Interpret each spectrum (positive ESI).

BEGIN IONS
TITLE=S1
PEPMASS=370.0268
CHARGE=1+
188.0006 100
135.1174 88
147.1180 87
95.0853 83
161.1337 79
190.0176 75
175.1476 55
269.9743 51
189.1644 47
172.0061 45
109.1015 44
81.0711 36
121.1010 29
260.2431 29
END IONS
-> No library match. No formula scored well. Small ions: 135.1174 C10H15+, 121.1010 C9H13+, 109.1015 C8H13+, 95.0853 C7H11+.

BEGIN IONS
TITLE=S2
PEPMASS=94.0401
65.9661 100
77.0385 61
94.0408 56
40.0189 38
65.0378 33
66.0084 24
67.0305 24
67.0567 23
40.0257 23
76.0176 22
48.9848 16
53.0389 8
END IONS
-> Tentative composition C4H4N3+. The call may need more than this one scan. Much of the strong signal is not assigned to this ion.

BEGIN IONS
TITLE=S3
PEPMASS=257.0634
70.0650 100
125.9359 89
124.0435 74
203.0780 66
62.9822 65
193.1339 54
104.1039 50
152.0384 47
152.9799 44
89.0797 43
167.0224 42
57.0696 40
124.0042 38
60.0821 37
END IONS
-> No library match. No formula scored well. Small ions: 70.0650 C4H8N+, 57.0696 C4H9+. Often a marker: 70.0650 (proline immonium); isomers are possible.

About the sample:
Organism: Homo sapiens
Mass spectrometer: 6545 Q-TOF LC/MS
Dataset: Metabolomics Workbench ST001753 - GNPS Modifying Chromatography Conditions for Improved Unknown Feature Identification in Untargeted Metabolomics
Keywords: GNPS
